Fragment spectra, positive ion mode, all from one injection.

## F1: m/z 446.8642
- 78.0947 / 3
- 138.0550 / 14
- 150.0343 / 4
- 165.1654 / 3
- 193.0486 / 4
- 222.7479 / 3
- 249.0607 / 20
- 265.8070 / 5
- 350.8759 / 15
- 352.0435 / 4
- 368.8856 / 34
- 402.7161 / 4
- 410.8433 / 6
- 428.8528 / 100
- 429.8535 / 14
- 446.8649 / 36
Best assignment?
Likely inorganic or metal-containing ion. Estimated probability 0.80. Elutes at 1.0 min.

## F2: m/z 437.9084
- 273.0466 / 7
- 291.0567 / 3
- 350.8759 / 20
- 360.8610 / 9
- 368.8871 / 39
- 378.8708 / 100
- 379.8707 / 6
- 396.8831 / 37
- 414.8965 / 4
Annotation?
Likely inorganic or metal-containing ion. Estimated probability 0.80. Elutes at 1.0 min.

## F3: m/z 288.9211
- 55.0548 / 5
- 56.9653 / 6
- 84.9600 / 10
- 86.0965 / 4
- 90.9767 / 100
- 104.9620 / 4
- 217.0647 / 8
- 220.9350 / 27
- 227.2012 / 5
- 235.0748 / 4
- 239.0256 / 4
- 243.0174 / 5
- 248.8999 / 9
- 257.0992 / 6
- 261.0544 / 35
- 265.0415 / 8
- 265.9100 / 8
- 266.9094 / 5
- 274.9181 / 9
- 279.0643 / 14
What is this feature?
Likely inorganic or metal-containing ion. This scan alone may not settle the call. Estimated probability 0.77. Elutes at 1.1 min.

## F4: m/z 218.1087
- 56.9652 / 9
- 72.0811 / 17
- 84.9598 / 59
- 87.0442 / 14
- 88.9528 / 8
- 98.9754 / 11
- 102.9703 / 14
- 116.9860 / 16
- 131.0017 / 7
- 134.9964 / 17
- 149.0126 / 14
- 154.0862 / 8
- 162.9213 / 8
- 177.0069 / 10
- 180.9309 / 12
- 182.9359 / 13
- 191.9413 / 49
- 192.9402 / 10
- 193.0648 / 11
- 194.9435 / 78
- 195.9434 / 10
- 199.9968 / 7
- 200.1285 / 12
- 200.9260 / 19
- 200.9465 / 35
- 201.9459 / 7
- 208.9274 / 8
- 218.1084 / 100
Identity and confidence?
No confident formula. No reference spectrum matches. Elutes at 1.1 min.

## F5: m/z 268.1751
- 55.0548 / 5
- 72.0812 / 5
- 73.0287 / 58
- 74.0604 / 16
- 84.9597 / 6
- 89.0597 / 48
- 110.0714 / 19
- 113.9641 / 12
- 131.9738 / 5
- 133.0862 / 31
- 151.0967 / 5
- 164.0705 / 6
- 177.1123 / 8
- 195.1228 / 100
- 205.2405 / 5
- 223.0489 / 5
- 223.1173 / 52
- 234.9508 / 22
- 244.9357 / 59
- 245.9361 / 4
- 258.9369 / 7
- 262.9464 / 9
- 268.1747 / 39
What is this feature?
Ion formula probably C11H26NO6+. This spectrum alone may not be enough to confirm it. Estimated probability 0.80. Elutes at 1.1 min.
Peaks: 55.0548 = C4H7+; 73.0287 = C3H5O2+; 89.0597 = C4H9O2+; 151.0967 = C6H15O4+; 177.1123 = C8H17O4+; 195.1228 = C8H19O5+; 223.1173 = C9H19O6+; 268.1747 = precursor

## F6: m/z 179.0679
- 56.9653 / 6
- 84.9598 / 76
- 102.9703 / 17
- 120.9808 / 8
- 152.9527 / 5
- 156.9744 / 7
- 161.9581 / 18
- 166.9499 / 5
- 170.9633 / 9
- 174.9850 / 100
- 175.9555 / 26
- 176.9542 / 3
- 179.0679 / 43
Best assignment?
The ion is C8H12NaO3+. This ion alone may not settle the call. Some main peaks are unassigned, so the spectrum may be mixed. Elutes at 1.1 min.

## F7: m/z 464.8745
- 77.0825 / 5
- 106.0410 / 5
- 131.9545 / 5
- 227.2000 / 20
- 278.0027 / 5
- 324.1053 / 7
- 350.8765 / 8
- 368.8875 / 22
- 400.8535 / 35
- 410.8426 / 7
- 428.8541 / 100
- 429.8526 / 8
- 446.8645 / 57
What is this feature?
Likely inorganic or metal-containing ion. Estimated probability 0.80. Elutes at 1.1 min.

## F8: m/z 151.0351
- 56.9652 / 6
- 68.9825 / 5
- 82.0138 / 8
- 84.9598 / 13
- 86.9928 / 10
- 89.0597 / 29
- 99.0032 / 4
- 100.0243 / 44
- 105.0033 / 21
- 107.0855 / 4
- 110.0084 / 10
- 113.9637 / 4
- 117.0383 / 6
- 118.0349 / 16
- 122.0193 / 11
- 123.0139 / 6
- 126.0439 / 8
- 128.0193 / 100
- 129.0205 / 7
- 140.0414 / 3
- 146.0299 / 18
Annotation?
Reads as magnesium adduct ion (MgC5H7N2O2+). Estimated probability 0.79. Elutes at 1.1 min.

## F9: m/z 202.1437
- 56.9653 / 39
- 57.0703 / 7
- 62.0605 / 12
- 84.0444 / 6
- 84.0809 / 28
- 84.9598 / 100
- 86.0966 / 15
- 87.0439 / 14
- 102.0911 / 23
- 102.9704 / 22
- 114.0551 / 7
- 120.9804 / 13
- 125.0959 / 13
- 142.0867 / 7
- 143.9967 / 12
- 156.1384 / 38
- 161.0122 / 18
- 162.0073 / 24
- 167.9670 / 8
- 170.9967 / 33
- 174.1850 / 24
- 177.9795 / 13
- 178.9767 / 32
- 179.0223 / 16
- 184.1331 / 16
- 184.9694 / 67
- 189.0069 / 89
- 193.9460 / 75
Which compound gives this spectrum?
Ion formula probably C10H20NO3+. Some main peaks are unassigned, so the spectrum may be mixed. Elutes at 1.1 min.

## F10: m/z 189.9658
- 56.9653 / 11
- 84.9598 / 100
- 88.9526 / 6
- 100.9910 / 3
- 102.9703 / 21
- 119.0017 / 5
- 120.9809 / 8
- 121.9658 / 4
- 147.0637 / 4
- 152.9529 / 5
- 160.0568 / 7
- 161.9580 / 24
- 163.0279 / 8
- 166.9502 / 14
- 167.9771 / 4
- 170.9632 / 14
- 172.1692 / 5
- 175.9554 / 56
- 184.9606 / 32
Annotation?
Likely inorganic or metal-containing ion. Estimated probability 0.80. Elutes at 1.1 min.

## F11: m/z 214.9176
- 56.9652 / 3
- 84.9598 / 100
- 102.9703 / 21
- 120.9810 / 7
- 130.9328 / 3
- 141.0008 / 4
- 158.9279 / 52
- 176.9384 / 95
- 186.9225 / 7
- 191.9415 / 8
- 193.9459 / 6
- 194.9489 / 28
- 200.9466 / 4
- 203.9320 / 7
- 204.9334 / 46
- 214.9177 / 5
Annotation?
Likely inorganic or metal-containing ion. Estimated probability 0.80. Elutes at 1.1 min.

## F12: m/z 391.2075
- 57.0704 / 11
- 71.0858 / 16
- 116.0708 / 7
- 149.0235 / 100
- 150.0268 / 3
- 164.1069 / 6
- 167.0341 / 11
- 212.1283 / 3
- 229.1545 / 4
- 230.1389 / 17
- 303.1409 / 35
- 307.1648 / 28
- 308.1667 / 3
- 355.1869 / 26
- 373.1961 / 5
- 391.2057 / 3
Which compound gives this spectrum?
Ion formula probably C17H31N2O8+. Estimated probability 0.68. Elutes at 1.1 min.
Peaks: 57.0704 = C4H9+; 71.0858 = C5H11+; 116.0708 = C5H10NO2+; 149.0235 = C8H5O3+; 164.1069 = C10H14NO+; 167.0341 = C8H7O4+; 230.1389 = C11H20NO4+; 307.1648 = C16H23N2O4+; 355.1869 = C17H27N2O6+; 373.1961 = C17H29N2O7+; 391.2057 = precursor

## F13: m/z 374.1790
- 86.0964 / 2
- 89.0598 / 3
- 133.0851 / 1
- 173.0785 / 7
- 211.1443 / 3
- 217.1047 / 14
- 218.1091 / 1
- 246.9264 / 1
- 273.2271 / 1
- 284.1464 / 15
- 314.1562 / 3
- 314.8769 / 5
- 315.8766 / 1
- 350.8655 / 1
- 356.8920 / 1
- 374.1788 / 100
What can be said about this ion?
By mass alone: 89.0598 C4H9O2+, 86.0964 C5H12N+. Possible markers: 89.0598 (polyethylene glycol unit). No confident formula. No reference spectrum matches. Elutes at 1.1 min.

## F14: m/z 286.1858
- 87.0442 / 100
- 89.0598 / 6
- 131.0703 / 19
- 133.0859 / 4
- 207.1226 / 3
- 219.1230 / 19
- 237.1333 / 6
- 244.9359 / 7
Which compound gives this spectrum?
Ion formula probably C11H28NO7+. Estimated probability 0.69. Elutes at 1.2 min.
Chance of each structure for C11H24O7 [M+NH4]+: COC(O)COCCOCCOCCOCCO (0.47); something else (0.53)
Peaks: 87.0442 = C4H7O2+; 89.0598 = C4H9O2+; 131.0703 = C6H11O3+; 219.1230 = C10H19O5+; 237.1333 = C10H21O6+

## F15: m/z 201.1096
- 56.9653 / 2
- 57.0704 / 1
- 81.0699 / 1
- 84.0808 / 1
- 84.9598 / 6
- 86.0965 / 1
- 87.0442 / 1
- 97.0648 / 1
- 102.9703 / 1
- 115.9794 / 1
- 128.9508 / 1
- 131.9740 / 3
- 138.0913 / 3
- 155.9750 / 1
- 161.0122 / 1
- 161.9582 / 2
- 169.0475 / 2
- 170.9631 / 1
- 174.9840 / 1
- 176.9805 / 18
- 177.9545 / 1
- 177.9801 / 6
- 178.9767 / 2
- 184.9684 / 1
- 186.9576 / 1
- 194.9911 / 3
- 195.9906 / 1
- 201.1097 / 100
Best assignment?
By mass alone: 84.0808 C5H10N+, 57.0704 C4H9+. No confident formula. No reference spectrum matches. Elutes at 1.2 min.

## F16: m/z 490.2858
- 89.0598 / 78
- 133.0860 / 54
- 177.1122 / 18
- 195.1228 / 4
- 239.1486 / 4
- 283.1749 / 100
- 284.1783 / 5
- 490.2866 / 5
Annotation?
Ion formula probably C20H44NO12+. This ion alone may not settle the call. Estimated probability 0.60. Elutes at 1.2 min.
Peaks: 89.0598 = C4H9O2+; 177.1122 = C8H17O4+; 283.1749 = C12H27O7+; 490.2866 = precursor

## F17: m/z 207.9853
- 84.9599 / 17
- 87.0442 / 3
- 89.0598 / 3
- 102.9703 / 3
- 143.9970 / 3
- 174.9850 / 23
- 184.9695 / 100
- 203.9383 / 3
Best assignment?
Likely inorganic or metal-containing ion. Estimated probability 0.80. Elutes at 1.2 min.

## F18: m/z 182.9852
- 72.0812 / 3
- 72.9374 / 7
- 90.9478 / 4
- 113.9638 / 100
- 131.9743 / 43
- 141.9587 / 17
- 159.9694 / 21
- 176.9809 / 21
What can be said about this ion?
Likely inorganic or metal-containing ion. Estimated probability 0.80. Elutes at 1.2 min.

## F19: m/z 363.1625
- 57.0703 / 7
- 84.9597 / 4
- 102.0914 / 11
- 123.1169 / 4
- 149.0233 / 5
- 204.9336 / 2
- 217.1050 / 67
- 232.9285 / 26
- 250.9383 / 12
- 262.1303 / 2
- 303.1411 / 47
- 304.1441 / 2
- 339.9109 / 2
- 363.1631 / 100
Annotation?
Ion C14H28NaO9+, likely [M+Na]+ of C14H28O9; structure open. Estimated probability 0.87. Elutes at 1.2 min.
Chance of each structure for C14H28O9 [M+Na]+: CC1OC(OCCOCCOCCOCCO)C(O)C(O)C1O (in silico) (0.14); something else (0.86)
Peaks: 57.0703 = C4H9+; 123.1169 = C9H15+; 149.0233 = C8H5O3+; 217.1050 = C8H18NaO5+; 303.1411 = C12H24NaO7+; 363.1631 = precursor

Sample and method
Source: Homo sapiens
Acquired on: Q Exactive
Study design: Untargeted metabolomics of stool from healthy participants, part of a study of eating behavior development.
Material: stool
Method: C18 RP-UHPLC, Q Exactive, positive mode
Clinical group: healthy
Extract: ethanol-water (9:1)
Title: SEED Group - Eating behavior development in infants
